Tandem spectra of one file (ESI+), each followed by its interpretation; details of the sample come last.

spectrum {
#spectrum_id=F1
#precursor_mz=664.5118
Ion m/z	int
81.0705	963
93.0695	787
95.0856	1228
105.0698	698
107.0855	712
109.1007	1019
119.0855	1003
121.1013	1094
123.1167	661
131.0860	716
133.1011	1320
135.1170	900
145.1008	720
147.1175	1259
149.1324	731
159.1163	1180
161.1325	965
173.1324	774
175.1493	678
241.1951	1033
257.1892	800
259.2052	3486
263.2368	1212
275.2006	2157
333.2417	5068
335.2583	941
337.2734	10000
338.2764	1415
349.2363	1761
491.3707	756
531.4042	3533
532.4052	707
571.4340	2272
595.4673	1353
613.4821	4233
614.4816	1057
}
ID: Small ions: 173.1324 C13H17+, 149.1324 C11H17+, 131.0860 C10H11+, 123.1167 C9H15+, 119.0855 C9H11+, 109.1007 C8H13+, 107.0855 C8H11+, 105.0698 C8H9+, 95.0856 C7H11+, 93.0695 C7H9+, 81.0705 C6H9+. No confident formula. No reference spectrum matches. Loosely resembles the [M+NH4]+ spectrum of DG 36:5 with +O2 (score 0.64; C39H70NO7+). RT = 939 s

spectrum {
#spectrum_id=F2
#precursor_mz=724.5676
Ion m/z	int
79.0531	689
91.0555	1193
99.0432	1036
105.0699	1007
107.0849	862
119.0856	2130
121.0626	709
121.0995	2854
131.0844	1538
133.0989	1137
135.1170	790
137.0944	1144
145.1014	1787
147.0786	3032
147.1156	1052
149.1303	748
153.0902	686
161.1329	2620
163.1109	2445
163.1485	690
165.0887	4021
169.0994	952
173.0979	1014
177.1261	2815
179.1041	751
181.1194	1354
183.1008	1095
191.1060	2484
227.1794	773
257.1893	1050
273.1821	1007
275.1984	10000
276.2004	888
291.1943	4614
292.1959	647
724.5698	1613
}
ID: Small ions: 163.1485 C12H19+, 131.0844 C10H11+, 119.0856 C9H11+, 107.0849 C8H11+, 105.0699 C8H9+, 79.0531 C6H7+. No confident formula. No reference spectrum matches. RT = 960 s

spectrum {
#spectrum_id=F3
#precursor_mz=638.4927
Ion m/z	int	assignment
79.0546	354
81.0706	663	C6H9+
83.0869	361
93.0728	418
95.0836	714
107.0845	649	C8H11+
109.1014	1270	C8H13+
119.0838	397
121.1005	698
131.0847	527	C10H11+
133.1030	726
135.0770	366
135.1174	410
145.0988	919
147.1185	615
159.1159	373
161.1328	376
171.1145	338
215.1765	518
227.1741	374
239.1781	532	C18H23+
239.2374	738	C16H31O+
257.1911	767
273.1860	585
291.1926	1278
311.2579	617	C19H35O3+
313.2721	10000	C19H37O3+
314.2759	914
331.2274	760	C21H31O3+
347.2187	797	C21H31O4+
365.2296	1158	C21H33O5+
455.3531	418
505.3877	724	C31H53O5+
545.4272	670
587.4615	601
603.4585	1098	C37H63O6+ (loss of H2O + NH3)
}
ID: Best ion formula, uncertain: C37H68NO7+. RT = 960 s

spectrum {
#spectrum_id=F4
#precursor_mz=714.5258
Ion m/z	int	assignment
81.0708	451
95.0860	649	C7H11+
109.1029	714
121.1009	701
123.1157	787	C9H15+
133.1015	465
135.1167	944
137.1323	386
147.0430	4170	C9H7O2+
149.1315	435	C11H17+
161.1347	395
165.0553	864
217.1940	660	C16H25+
235.2030	1044
253.2127	883
263.2354	2241	C18H31O+
497.4331	1331	C34H57O2+
515.4418	10000	C34H59O3+
516.4460	1931
533.4492	1399
553.4583	399
571.4675	1342	C37H63O4+
572.4706	558
}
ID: Best ion formula, uncertain: C43H72NO7+. RT = 951 s

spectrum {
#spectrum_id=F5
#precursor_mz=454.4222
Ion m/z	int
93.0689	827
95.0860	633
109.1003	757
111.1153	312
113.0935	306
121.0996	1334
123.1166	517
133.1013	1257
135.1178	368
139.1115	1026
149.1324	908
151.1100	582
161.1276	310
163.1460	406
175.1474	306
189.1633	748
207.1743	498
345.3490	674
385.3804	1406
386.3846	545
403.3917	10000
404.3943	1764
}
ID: Likely formula C28H52O3 ([M+NH4]+, ion C28H56NO3+). RT = 940 s

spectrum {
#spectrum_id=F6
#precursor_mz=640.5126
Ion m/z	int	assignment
95.0853	498	C7H11+
109.1019	381
133.1013	389
135.1160	350
145.1005	344
149.1324	335
159.1171	574
173.1301	380
185.1329	353
217.1573	449	C15H21O+
219.1741	434	C15H23O+
239.2370	648	C16H31O+
255.1575	858	C14H23O4+
257.1890	951	C18H25O+
267.1560	382
269.1736	1860	C15H25O4+
275.2000	3730	C18H27O2+
276.2025	363
283.1908	547	C16H27O4+
291.1941	541	C18H27O3+
309.2055	732	C18H29O4+
313.2728	10000	C19H37O3+
314.2759	1213
349.2366	3809	C21H33O4+
350.2390	510
367.2472	538	C21H35O5+
493.3857	1211	C30H53O5+
505.3828	362
507.4037	8403	C31H55O5+
508.4036	1604
521.4189	594	C32H57O5+
547.4321	2347	C34H59O5+ (loss of C3H11NO2)
548.4351	549
587.4653	2546	C37H63O5+ (loss of 2 H2O + NH3)
588.4656	731
605.4755	1381	C37H65O6+ (loss of H2O + NH3)
}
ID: Best ion formula, uncertain: C37H70NO7+. RT = 931 s

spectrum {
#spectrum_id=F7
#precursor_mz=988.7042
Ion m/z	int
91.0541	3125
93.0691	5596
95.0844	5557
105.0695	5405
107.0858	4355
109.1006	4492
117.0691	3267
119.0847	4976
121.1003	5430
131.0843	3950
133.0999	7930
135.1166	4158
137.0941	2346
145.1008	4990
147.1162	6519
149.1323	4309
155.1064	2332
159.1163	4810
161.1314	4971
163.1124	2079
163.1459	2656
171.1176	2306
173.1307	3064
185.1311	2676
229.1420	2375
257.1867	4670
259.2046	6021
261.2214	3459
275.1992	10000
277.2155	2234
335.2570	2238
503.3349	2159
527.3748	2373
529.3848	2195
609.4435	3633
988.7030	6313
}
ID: Small ions: 155.1064 C9H15O2+, 149.1323 C11H17+, 131.0843 C10H11+, 119.0847 C9H11+, 117.0691 C9H9+, 109.1006 C8H13+, 107.0858 C8H11+, 105.0695 C8H9+, 93.0691 C7H9+, 91.0541 C7H7+. No confident formula. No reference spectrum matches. RT = 951 s

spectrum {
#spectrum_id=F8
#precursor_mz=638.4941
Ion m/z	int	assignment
83.0849	712	C6H11+
93.0689	611	C7H9+
97.0998	955
105.0686	653	C8H9+
107.0848	670	C8H11+
119.0850	857	C9H11+
121.1008	1030
131.0853	633	C10H11+
133.1007	1418
135.1158	922
145.0999	954
147.1169	1259
149.1310	691
159.1167	1396
161.1307	872
173.1322	889	C13H17+
217.1569	630	C15H21O+
241.1930	1067	C18H25+
257.1869	615
259.2038	3831	C18H27O+
275.1995	2068	C18H27O2+
291.1919	905
311.2562	10000	C19H35O3+
312.2592	811
333.2403	7729	C21H33O3+
334.2423	728
349.2332	1783
421.3412	909
465.3551	638	C28H49O5+
505.3865	3594	C31H53O5+
506.3862	627
545.4180	2046	C34H57O5+ (loss of C3H11NO2)
569.4542	1755
585.4458	706
587.4628	4001
588.4620	844	C36H62NO5+ (loss of CH6O2)
}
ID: Best ion formula, uncertain: C37H68NO7+. RT = 950 s

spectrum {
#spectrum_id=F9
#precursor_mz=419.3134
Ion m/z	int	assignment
71.0859	731	C5H11+
85.1015	2020	C6H13+
127.1468	1747	C9H19+
149.0224	10000	C8H5O3+
150.0252	654
167.0331	696	C8H7O4+
275.1617	1102	C17H23O3+
293.1708	449
419.3144	368	precursor
}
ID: [M+H]+ of C26H42O4; a weak lead is Diisononyl phthalate, CC(C)CCCCCCOC(=O)c1ccccc1C(=O)OCCCCCCC(C)C or something close to it. Class: Benzene and substituted derivatives. RT = 947 s.
Chance of each structure for C26H42O4 [M+H]+: Diisononyl phthalate, CC(C)CCCCCCOC(=O)c1ccccc1C(=O)OCCCCCCC(C)C, p=0.56 | Bis(3,5,5-trimethylhexyl) phthalate, CC(CCOC(=O)c1ccccc1C(=O)OCCC(C)CC(C)(C)C)CC(C)(C)C, p=0.08 | none of these, p=0.36

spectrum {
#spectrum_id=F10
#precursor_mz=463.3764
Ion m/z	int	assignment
83.0862	461	C6H11+
85.1004	331
97.0998	354
111.1162	595	C8H15+
137.0577	452
139.0737	1342
149.0585	314
165.0542	429	C9H9O3+
165.0891	798
167.0672	998
177.0902	7646	C11H13O2+
178.0948	429
179.0713	487
181.0859	775	C10H13O3+
185.0852	348
193.0840	597
289.2856	451
305.2117	508	C19H29O3+
307.3016	811
319.2257	406	C20H31O3+
385.3465	545	C27H45O+ (loss of C2H6O3)
399.3571	1135
400.3631	315
403.3568	1372	C27H47O2+ (loss of C2H4O2)
409.3429	324
417.3721	802	C28H49O2+ (loss of CH2O2)
427.3537	2374	C29H47O2+ (loss of 2 H2O)
428.3579	382
445.3647	10000	C29H49O3+ (loss of H2O)
446.3678	2622
463.3758	5996	precursor
}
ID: Likely formula C29H50O4 ([M+H]+, ion C29H51O4+). RT = 938 s.
Chance of each structure for C29H50O4 [M+H]+: CC1=C(C)C(=O)C2(CCC(C)(O)CCCC(C)CCCC(C)CCCC(C)C)OC2(C)C1=O, p=0.12 | Alpha-Tocospiro A, CC(=O)C1(O)C(C)=C(C)C(=O)C12CCC(C)(CCCC(C)CCCC(C)CCCC(C)C)O2, p=0.11 | CC1=C(CCC(C)(O)CCCC(C)CCCC(C)CCCC(C)C)C(=O)C2(C)OC2(C)C1=O, p=0.11 | CC(=O)C12OC(C)(CCCC(C)CCCC(C)CCCC(C)C)CCC1(O)C(=O)C(C)=C2C, p=0.05 | CC1=C2CCC(C)(CCCC(C)CCCC(C)CCCC(C)C)OC23OC3(C)C(C)(O)C1=O, p=0.03 | none of these, p=0.58

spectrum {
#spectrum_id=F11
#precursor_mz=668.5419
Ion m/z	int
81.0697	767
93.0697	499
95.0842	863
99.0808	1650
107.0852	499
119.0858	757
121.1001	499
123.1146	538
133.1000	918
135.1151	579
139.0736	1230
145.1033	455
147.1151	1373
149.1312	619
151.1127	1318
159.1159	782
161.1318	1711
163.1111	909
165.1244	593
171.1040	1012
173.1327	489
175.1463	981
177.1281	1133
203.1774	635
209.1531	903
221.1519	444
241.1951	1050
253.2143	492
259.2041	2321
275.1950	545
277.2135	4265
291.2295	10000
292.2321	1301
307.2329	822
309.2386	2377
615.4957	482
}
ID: Small ions: 149.1312 C11H17+, 119.0858 C9H11+, 99.0808 C6H11O+, 81.0697 C6H9+. No confident formula. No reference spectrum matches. RT = 954 s

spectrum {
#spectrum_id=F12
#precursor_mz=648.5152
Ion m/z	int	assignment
81.0698	875	C6H9+
93.0690	779	C7H9+
95.0837	1254
107.0839	864
109.1003	767	C8H13+
119.0849	673	C9H11+
121.1006	1003
131.0858	591	C10H11+
133.1016	1214
135.1149	1340
145.1004	873
147.1159	1720
149.1314	1240	C11H17+
159.1140	1210
161.1312	1659
163.1472	975	C12H19+
173.1329	892	C13H17+
175.1466	784	C13H19+
231.2089	665	C17H27+
241.1933	1677	C18H25+
243.2083	1077
259.2040	5137	C18H27O+
261.2209	2490	C18H29O+
263.2320	1028
277.1783	3008	C17H25O3+
315.2337	553
333.2399	6416	C21H33O3+
334.2445	588
335.2559	7388	C21H35O3+
336.2546	763
337.2721	10000	C21H37O3+
338.2741	1068
351.2145	1246	C20H31O5+
595.4688	2058	C39H63O4+ (loss of 2 H2O + NH3)
613.4761	9072
614.4810	1622
}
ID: Best ion formula, uncertain: C39H70NO6+. RT = 944 s

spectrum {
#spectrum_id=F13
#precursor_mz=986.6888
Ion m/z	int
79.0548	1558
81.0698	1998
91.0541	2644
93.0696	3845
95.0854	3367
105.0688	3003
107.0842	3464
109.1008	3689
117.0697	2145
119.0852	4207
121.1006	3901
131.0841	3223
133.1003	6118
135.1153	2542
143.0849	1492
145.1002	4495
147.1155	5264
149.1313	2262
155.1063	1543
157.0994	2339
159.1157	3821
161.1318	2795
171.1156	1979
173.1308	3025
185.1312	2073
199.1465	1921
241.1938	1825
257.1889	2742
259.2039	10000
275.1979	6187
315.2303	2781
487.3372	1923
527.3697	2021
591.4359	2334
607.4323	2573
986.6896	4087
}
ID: Small ions: 171.1156 C13H15+, 149.1313 C11H17+, 143.0849 C11H11+, 119.0852 C9H11+, 117.0697 C9H9+, 109.1008 C8H13+, 105.0688 C8H9+, 95.0854 C7H11+, 93.0696 C7H9+, 91.0541 C7H7+, 81.0698 C6H9+, 79.0548 C6H7+. No confident formula. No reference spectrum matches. RT = 956 s

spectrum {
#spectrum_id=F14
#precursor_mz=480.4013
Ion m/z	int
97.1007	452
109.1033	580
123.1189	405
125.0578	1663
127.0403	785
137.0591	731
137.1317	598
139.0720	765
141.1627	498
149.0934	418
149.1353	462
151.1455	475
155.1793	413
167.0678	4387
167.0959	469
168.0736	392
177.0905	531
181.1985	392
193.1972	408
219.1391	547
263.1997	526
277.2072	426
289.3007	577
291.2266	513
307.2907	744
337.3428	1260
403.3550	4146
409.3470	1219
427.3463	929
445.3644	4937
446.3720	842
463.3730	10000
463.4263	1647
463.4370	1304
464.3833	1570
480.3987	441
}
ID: Precursor loses H2O + NH3 to 445.3644. Small ions: 137.1317 C10H17+. No confident formula. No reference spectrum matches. RT = 955 s

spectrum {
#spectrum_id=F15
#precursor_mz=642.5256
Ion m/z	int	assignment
95.0850	328
109.1010	698	C8H13+
149.0952	478	C10H13O+
155.1064	503	C9H15O2+
167.1041	305
227.1266	1025	C12H19O4+
229.1423	2067	C12H21O4+
239.2365	489	C16H31O+
259.2058	374
269.1724	422	C15H25O4+
277.2146	1831	C18H29O2+
313.2726	6260	C19H37O3+
314.2748	730
351.2509	3140	C21H35O4+
352.2528	387
467.3710	10000	C28H51O5+
468.3730	1864
507.4008	4678
508.4040	927
589.4782	1820	C37H65O5+ (loss of 2 H2O + NH3)
590.4801	378
607.4872	428
}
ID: Best ion formula, uncertain: C37H72NO7+. RT = 958 s

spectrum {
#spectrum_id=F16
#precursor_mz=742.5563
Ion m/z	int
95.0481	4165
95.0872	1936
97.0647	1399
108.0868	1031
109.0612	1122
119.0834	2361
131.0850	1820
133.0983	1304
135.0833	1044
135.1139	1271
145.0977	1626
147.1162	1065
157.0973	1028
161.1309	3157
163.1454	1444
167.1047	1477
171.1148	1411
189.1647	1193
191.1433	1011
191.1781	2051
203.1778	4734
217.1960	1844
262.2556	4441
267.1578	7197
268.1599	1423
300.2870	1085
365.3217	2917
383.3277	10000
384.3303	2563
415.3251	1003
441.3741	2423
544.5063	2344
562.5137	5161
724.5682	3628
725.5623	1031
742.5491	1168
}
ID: Small ions: 131.0850 C10H11+, 97.0647 C6H9O+. No confident formula. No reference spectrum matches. RT = 962 s

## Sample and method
Source given for the study: eudicotyledons
MS platform: Maxis II q-TOF
Preparation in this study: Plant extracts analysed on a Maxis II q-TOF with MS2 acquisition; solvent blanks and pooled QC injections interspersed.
Study: Various plant parts
Repository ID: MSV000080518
